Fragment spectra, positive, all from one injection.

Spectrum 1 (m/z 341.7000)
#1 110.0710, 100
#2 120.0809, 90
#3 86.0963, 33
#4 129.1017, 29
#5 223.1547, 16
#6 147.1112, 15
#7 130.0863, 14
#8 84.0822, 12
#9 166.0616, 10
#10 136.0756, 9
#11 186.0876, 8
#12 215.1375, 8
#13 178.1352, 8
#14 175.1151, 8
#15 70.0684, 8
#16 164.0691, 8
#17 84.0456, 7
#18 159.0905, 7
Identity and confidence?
By mass alone: 136.0756 C8H10NO+, 130.0863 C6H12NO2+, 110.0710 C5H8N3+, 86.0963 C5H12N+. Possible markers: 110.0710 (histidine immonium), 86.0963 (leucine or isoleucine immonium). Eluted at 3.7 min.

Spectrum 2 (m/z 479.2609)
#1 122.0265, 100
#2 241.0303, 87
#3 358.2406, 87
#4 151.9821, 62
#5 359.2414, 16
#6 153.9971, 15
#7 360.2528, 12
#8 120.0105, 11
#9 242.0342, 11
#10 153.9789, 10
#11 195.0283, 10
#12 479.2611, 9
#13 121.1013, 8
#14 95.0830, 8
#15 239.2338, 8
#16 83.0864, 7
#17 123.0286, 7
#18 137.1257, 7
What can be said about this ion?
Likely CCCCCCCCCCCCCCCC(=O)NC(CSSCC(N)C(=O)O)C(=O)O or a close isomer (C22H42N2O5S2, [M+H]+). Class: Carboxylic acids and derivatives. Estimated probability 0.76. Eluted at 6.4 min.
Fragment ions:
  120.0105 C3H6NO2S+
  121.1013 C9H13+
  122.0265 C3H8NO2S+
  151.9821 C3H6NO2S2+
  358.2406 C19H36NO3S+
  360.2528 C22H34NO3+
  479.2611 C22H43N2O5S2+ (precursor)
Possible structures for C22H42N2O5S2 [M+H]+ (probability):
  0.76 CCCCCCCCCCCCCCCC(=O)NC(CSSCC(N)C(=O)O)C(=O)O
  0.24 none of these

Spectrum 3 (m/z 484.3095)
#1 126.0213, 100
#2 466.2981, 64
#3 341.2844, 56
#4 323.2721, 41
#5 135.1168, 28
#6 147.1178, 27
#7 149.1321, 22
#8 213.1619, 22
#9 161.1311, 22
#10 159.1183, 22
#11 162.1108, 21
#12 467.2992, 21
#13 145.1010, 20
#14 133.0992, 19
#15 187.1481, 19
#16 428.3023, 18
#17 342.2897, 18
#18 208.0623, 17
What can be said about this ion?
Tentatively Taurolithocholic acid, CC(CCC(=O)NCCS(=O)(=O)O)C1CCC2C3CCC4CC(O)CCC4(C)C3CCC12C (C26H45NO5S, [M+H]+). Class: Steroids and steroid derivatives. Estimated probability 0.55. Eluted at 5.4 min.
Fragment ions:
  126.0213 C2H8NO3S+
  135.1168 C10H15+
  145.1010 C11H13+
  149.1321 C11H17+
  161.1311 C12H17+
  187.1481 C14H19+
  208.0623 C7H14NO4S+
  323.2721 C24H35+
  466.2981 C26H44NO4S+
Possible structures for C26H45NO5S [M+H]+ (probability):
  0.55 Taurolithocholic acid, CC(CCC(=O)NCCS(=O)(=O)O)C1CCC2C3CCC4CC(O)CCC4(C)C3CCC12C
  0.04 CC(CCC(=O)NCCS(=O)(=O)O)C1CCC2C3CCC4CC(O)CCC4(C)C3CC(C)C12
  0.41 none of these

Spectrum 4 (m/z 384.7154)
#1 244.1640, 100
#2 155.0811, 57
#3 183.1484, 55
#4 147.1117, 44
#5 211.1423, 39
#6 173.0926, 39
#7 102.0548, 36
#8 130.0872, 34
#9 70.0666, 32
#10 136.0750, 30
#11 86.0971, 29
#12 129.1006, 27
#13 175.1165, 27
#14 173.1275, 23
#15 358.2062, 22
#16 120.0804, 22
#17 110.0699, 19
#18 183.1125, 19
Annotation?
By mass alone: 155.0811 C7H11N2O2+, 136.0750 C8H10NO+, 102.0548 C4H8NO2+. Possible markers: 136.0750 (tyrosine immonium). Eluted at 2.7 min.

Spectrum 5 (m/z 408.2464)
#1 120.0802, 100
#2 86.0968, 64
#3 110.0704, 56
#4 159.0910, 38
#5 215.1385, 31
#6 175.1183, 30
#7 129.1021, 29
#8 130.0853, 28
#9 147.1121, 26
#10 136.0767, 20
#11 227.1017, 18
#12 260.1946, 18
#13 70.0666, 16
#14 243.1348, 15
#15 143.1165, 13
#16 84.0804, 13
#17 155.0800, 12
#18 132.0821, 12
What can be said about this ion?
By mass alone: 159.0910 C10H11N2+, 110.0704 C5H8N3+, 84.0804 C5H10N+. Possible markers: 159.0910 (tryptophan immonium), 110.0704 (histidine immonium). Eluted at 3.8 min.

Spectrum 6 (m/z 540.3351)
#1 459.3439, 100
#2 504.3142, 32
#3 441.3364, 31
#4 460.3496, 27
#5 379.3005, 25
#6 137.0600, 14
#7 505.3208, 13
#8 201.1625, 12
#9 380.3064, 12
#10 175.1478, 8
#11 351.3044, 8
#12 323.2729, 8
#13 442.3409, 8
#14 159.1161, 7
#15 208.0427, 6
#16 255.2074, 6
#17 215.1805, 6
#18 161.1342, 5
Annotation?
Best ion formula, uncertain: C29H50NO6S+. The call may need more than this one scan. Estimated probability 0.56. Eluted at 5.4 min.
Fragment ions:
  137.0600 C8H9O2+
  159.1161 C12H15+
  175.1478 C13H19+
  201.1625 C15H21+
  208.0427 C10H10NO2S+
  323.2729 C24H35+
  351.3044 C26H39+
  379.3005 C24H43OS+
  441.3364 C29H45O3+
  504.3142 C29H46NO4S+
  505.3208 C29H47NO4S+•
Possible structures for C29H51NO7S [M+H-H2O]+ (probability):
  0.08 CC(CCCC(C)C1C(O)CC2C3C(O)CC4CC(O)CCC4(C)C3CCC21C)C(=O)NCCS(=O)(=O)O (in silico)
  0.03 CC(CCCC(C)C1CCC2C3C(O)CC4CC(O)CCC4(C)C3CC(O)C12C)C(=O)NCCS(=O)(=O)O
  0.89 none of these

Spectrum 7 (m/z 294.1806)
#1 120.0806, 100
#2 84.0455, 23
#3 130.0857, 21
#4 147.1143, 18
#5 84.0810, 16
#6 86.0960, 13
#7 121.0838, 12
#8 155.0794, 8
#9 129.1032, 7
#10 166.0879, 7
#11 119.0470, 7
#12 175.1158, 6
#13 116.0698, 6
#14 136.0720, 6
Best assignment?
Likely phenylalanyllysine, NCCCCC(NC(=O)C(N)Cc1ccccc1)C(=O)O or a close isomer (C15H23N3O3, [M+H]+). Class: Carboxylic acids and derivatives. Estimated probability 0.71. Eluted at 1.2 min.
Fragment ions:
  84.0810 C5H10N+
  86.0960 C5H12N+
  116.0698 C5H10NO2+
  130.0857 C6H12NO2+
  136.0720 C3H10N3O3+
Possible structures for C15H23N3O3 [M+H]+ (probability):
  0.71 phenylalanyllysine, NCCCCC(NC(=O)C(N)Cc1ccccc1)C(=O)O
  0.03 Lysylphenylalanine, NCCCCC(N)C(=O)NC(Cc1ccccc1)C(=O)O
  0.26 none of these

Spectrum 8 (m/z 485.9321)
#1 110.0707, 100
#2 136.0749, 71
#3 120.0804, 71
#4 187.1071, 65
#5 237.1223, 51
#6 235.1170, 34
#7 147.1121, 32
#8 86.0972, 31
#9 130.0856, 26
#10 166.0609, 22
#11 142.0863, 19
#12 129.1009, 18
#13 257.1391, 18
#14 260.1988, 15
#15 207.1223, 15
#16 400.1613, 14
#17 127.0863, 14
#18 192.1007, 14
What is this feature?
By mass alone: 142.0863 C7H12NO2+, 136.0749 C8H10NO+, 130.0856 C6H12NO2+, 127.0863 C6H11N2O+, 110.0707 C5H8N3+. Possible markers: 136.0749 (tyrosine immonium), 110.0707 (histidine immonium). Eluted at 3.8 min.

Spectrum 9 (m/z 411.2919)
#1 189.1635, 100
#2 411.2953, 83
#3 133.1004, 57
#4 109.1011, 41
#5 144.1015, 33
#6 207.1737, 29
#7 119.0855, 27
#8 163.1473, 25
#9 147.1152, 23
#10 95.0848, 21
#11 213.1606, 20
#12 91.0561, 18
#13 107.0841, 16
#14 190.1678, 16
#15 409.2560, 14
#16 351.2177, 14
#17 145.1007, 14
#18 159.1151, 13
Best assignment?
By mass alone: 163.1473 C12H19+, 145.1007 C11H13+, 144.1015 C7H14NO2+, 133.1004 C10H13+, 119.0855 C9H11+, 109.1011 C8H13+, 95.0848 C7H11+. Eluted at 5.5 min.

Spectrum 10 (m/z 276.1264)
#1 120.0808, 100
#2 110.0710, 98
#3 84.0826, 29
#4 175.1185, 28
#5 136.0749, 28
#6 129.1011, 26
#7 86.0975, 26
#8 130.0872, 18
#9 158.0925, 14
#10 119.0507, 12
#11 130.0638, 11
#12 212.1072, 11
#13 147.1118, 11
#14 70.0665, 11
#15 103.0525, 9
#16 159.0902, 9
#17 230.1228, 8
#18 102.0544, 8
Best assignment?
Best ion formula, uncertain: C12H22NO4S+. The call may need more than this one scan. Eluted at 3.2 min.

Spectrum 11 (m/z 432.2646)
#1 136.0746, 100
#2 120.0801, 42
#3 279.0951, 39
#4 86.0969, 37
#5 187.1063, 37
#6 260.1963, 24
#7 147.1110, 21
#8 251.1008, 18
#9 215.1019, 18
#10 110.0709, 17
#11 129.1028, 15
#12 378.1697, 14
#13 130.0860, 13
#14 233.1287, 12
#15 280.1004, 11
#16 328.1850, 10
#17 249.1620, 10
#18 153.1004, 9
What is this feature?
By mass alone: 130.0860 C6H12NO2+, 110.0709 C5H8N3+. Possible markers: 110.0709 (histidine immonium). Eluted at 3.8 min.

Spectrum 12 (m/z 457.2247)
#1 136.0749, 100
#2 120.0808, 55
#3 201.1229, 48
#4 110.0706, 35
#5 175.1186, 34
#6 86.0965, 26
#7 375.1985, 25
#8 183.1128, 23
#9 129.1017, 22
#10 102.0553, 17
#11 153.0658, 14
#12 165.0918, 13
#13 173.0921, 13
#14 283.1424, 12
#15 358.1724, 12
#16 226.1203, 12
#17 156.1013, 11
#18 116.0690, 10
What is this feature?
By mass alone: 173.0921 C7H13N2O3+, 156.1013 C8H14NO2+, 153.0658 C7H9N2O2+, 136.0749 C8H10NO+, 110.0706 C5H8N3+, 102.0553 C4H8NO2+, 86.0965 C5H12N+. Possible markers: 136.0749 (tyrosine immonium), 110.0706 (histidine immonium), 86.0965 (leucine or isoleucine immonium). Eluted at 3.4 min.

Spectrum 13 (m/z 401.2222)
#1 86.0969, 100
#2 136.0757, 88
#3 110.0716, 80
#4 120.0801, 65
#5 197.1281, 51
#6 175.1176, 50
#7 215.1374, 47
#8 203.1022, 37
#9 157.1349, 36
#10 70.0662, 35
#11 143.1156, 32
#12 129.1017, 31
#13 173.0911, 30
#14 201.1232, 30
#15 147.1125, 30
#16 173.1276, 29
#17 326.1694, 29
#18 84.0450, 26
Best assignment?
Best ion formula, uncertain: C18H33N4O4S+. This ion alone may not settle the call. Estimated probability 0.74. Eluted at 3.2 min.
Fragment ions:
  84.0450 C4H6NO+
  86.0969 C5H12N+
  110.0716 C5H8N3+
  136.0757 C8H10NO+
  173.0911 C7H13N2O3+
  173.1276 C8H17N2O2+
  175.1176 C6H15N4O2+
  197.1281 C10H17N2O2+
  201.1232 C9H17N2O3+
  203.1022 C8H15N2O4+

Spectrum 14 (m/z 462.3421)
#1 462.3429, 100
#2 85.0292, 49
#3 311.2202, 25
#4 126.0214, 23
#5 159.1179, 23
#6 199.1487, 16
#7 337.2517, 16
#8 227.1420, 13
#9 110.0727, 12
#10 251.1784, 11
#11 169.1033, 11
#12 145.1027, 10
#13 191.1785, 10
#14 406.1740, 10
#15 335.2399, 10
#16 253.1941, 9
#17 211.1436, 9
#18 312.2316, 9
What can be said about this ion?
Unassigned. Eluted at 4.7 min.

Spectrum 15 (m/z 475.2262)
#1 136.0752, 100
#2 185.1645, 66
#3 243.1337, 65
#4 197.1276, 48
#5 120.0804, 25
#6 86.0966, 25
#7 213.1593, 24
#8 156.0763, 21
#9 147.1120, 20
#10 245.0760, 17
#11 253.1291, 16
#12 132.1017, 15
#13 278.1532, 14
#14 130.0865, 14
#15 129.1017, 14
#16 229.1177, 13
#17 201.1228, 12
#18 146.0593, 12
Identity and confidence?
By mass alone: 156.0763 C6H10N3O2+, 136.0752 C8H10NO+, 132.1017 C6H14NO2+, 86.0966 C5H12N+. Possible markers: 136.0752 (tyrosine immonium), 86.0966 (leucine or isoleucine immonium). Eluted at 3.4 min.

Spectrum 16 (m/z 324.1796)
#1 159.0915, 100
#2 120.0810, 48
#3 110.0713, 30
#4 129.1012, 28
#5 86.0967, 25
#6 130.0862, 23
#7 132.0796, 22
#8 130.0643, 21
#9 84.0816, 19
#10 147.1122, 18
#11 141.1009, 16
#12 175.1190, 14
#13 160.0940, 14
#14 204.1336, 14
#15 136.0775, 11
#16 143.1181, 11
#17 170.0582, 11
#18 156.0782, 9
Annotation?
By mass alone: 159.0915 C10H11N2+, 143.1181 C7H15N2O+, 130.0862 C6H12NO2+, 130.0643 C9H8N+, 110.0713 C5H8N3+, 86.0967 C5H12N+. Possible markers: 159.0915 (tryptophan immonium), 130.0643 (indole methylene), 110.0713 (histidine immonium). Eluted at 3.5 min.

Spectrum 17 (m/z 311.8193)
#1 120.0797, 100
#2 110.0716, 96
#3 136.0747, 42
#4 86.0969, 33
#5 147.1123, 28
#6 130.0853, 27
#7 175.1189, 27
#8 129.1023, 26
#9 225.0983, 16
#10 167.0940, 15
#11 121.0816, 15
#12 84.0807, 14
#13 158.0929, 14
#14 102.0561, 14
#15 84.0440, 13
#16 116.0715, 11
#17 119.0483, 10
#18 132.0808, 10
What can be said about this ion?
By mass alone: 84.0807 C5H10N+, 84.0440 C4H6NO+. Eluted at 3.2 min.

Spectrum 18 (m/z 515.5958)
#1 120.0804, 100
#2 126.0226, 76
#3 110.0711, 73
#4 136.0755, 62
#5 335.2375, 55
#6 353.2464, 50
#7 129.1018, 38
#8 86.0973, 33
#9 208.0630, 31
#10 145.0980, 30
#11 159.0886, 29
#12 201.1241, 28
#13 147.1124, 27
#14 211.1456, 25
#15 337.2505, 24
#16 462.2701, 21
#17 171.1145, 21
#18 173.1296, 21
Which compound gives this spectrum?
By mass alone: 136.0755 C8H10NO+, 110.0711 C5H8N3+. Possible markers: 136.0755 (tyrosine immonium), 110.0711 (histidine immonium). Eluted at 3.8 min.

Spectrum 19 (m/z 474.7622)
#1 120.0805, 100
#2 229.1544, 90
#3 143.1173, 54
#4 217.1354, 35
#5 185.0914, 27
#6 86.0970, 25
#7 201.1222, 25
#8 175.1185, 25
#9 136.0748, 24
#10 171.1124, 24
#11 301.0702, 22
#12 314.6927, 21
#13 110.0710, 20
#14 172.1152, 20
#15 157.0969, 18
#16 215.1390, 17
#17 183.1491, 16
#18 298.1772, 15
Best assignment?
By mass alone: 171.1124 C8H15N2O2+, 157.0969 C7H13N2O2+, 143.1173 C7H15N2O+, 110.0710 C5H8N3+. Possible markers: 110.0710 (histidine immonium). Eluted at 3.8 min.

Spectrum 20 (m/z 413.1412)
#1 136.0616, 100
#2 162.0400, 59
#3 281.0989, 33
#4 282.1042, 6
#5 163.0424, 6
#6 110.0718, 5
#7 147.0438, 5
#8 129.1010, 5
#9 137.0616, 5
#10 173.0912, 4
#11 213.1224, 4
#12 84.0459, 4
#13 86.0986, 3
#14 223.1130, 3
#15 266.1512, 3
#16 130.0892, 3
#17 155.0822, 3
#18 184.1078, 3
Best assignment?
Likely N6-Threonylcarbamoyladenosine, CC(O)C(NC(=O)Nc1ncnc2c1ncn2C1OC(CO)C(O)C1O)C(=O)O (C15H20N6O8, [M+H]+). Class: Purine nucleosides. Estimated probability 0.73. Eluted at 2.3 min.
Fragment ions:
  110.0718 C5H8N3+
  136.0616 C5H6N5+ protonated adenine
  147.0438 C9H7O2+
  173.0912 C7H13N2O3+
  281.0989 C10H13N6O4+ from *n1cnc2c(NC(=O)NC(C(=O)O)C(C)O)ncnc21
Possible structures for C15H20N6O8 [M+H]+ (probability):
  0.73 N6-Threonylcarbamoyladenosine, CC(O)C(NC(=O)Nc1ncnc2c1ncn2C1OC(CO)C(O)C1O)C(=O)O
  0.27 none of these

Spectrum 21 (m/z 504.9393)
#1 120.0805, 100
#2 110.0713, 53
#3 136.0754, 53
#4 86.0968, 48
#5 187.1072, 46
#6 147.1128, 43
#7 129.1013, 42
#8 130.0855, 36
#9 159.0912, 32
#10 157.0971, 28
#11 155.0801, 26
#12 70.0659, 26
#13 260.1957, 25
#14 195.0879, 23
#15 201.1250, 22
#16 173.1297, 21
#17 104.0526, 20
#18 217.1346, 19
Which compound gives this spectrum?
By mass alone: 159.0912 C10H11N2+, 157.0971 C7H13N2O2+, 136.0754 C8H10NO+, 130.0855 C6H12NO2+, 110.0713 C5H8N3+. Possible markers: 159.0912 (tryptophan immonium), 136.0754 (tyrosine immonium), 110.0713 (histidine immonium). Eluted at 3.8 min.

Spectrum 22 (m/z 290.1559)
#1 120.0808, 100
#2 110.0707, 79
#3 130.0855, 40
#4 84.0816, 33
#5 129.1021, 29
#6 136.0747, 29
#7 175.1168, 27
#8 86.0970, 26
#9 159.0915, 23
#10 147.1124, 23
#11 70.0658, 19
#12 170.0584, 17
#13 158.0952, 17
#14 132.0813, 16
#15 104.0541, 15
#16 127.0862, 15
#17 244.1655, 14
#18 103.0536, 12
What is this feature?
By mass alone: 103.0536 C8H7+. Eluted at 3.2 min.

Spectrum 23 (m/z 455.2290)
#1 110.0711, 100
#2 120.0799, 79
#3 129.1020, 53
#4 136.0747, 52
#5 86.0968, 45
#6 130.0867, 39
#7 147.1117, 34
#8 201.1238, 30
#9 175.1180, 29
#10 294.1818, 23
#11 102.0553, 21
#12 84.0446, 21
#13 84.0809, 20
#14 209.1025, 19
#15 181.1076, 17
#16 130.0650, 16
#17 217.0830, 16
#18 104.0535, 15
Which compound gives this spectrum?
By mass alone: 130.0650 C9H8N+, 110.0711 C5H8N3+, 86.0968 C5H12N+, 84.0809 C5H10N+, 84.0446 C4H6NO+. Possible markers: 130.0650 (indole methylene), 110.0711 (histidine immonium), 86.0968 (leucine or isoleucine immonium). Eluted at 3.6 min.

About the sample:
Sample origin: Mus musculus
Acquired on: impact
Run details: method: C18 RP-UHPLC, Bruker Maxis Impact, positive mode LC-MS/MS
Keywords: GNPS, Metabolomics, mus musculus
MassIVE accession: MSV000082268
